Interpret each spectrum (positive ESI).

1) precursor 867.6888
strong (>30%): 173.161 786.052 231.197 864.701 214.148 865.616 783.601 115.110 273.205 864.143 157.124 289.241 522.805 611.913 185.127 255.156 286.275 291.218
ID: Ion formula probably C58H91O5+. It comes off at 8.9 min.

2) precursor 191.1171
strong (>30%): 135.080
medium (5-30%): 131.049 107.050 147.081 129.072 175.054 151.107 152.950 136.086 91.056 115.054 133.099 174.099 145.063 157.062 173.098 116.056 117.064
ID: Ion formula probably C11H15N2O+. This scan alone may not settle the call. It comes off at 5.6 min.
Peaks:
- 107.050: C7H7O+ (loss of C4H8N2)
- 115.054: C9H7+ (loss of C2H8N2O)
- 131.049: C9H7O+ (loss of C2H8N2)
- 133.099: C10H13+ (loss of CH2N2O)
- 135.080: C9H11O+ (loss of C2H4N2)
- 145.063: C10H9O+ (loss of CH6N2)
- 147.081: C10H11O+ (loss of CH4N2)

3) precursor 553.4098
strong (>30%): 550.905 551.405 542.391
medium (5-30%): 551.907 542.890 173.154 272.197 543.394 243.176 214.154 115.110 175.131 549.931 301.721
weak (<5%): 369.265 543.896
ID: Ion formula probably C32H57O7+. Another ion of the same compound would help confirm this. Some main peaks are unassigned, so the spectrum may be mixed. It comes off at 8.5 min.

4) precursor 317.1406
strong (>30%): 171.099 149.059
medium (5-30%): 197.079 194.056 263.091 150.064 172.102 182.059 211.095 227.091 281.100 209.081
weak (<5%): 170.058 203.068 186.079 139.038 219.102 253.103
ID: Likely formula C18H20O5 ([M+H]+, ion C18H21O5+). This scan alone may not settle the call. It comes off at 2.2 min.
Peaks:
- 139.038: C7H7O3+
- 149.059: C9H9O2+
- 171.099: C9H15O3+
- 197.079: C10H13O4+
- 203.068: C12H11O3+
- 209.081: C11H13O4+
- 211.095: C11H15O4+
- 219.102: C13H15O3+ (loss of C5H6O2)
- 227.091: C11H15O5+ (loss of C7H6)
- 253.103: C13H17O5+ (loss of C5H4)
- 263.091: C14H15O5+ (loss of C4H6)

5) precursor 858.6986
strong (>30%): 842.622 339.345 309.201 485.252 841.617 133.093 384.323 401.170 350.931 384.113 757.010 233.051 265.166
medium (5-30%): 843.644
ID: Ion formula probably C56H92NO5+. Another ion of the same compound would help confirm this. It comes off at 7.9 min.

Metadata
Organism or sample type: Homo sapiens
MS platform: maXis
Preparation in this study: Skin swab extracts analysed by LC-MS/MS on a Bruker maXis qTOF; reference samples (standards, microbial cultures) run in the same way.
Material: skin swab
Data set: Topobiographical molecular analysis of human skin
